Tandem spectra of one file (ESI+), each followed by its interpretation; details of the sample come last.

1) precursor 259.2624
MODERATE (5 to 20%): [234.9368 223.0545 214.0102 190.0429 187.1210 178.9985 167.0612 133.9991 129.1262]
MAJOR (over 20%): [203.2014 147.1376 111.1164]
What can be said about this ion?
Best ion formula, uncertain: C16H35O2+. RT 7.3 min.
Peaks: 111.1164 = C8H15+ (C8H20O2 lost) | 129.1262 = C8H17O+ (C8H18O lost) | 147.1376 = C8H19O2+ (C8H16 lost) | 203.2014 = C12H27O2+ (C4H8 lost)

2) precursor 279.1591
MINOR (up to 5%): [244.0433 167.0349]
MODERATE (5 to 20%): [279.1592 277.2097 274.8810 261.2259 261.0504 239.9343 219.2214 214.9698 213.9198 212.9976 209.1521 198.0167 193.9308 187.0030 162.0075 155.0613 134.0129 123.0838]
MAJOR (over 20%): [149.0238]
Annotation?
Ion C16H23O4+, likely [M+H]+ of C16H22O4; structure open. Class: Benzene and substituted derivatives. RT 7.6 min.
Peaks: 149.0238 = C8H5O3+ (C8H18O lost) | 167.0349 = C8H7O4+ (C8H16 lost) | 209.1521 = C13H21O2+ (C3H2O2 lost) | 279.1592 = C16H23O4+ (precursor)

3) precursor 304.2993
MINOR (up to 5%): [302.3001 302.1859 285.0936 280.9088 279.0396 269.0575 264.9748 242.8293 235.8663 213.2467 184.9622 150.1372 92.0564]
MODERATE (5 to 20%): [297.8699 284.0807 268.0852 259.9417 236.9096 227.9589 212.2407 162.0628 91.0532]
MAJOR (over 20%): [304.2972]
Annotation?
Best ion formula, uncertain: C21H38N+. RT 7.3 min.

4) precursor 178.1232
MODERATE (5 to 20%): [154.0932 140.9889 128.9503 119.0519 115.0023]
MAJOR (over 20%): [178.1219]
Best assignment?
Best ion formula, uncertain: C11H16NO+. A better scan would help confirm this. RT 7.2 min.

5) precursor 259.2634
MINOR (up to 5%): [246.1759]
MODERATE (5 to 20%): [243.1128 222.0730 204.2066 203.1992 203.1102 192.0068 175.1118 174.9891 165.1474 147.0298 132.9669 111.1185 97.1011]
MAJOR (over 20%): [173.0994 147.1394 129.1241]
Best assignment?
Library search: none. No confident formula. Precursor loses C4H8 to 203.1992. Low-mass fragments fit 147.1394 C8H19O2+. RT 7.4 min.

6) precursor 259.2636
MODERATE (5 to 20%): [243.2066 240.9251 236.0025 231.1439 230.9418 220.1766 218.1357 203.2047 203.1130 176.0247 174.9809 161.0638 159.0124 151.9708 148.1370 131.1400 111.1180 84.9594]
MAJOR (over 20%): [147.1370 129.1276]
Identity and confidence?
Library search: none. No confident formula. Low-mass fragments fit 147.1370 C8H19O2+. RT 7.6 min.

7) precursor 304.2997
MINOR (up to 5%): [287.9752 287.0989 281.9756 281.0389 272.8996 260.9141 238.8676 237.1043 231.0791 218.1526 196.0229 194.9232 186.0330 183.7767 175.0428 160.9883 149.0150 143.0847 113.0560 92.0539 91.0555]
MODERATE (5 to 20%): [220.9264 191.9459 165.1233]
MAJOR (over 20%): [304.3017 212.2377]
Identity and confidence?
Best ion formula, uncertain: C21H38N+. RT 7.3 min.

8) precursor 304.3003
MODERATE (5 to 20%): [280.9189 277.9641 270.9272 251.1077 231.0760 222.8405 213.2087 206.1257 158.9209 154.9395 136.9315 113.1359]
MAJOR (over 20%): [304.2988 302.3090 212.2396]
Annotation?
Best ion formula, uncertain: C21H38N+. RT 7.2 min.

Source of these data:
Acquired on: maXis
Study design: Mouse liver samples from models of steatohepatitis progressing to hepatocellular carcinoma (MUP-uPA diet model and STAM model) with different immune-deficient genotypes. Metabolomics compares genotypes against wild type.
Run type: blank
Data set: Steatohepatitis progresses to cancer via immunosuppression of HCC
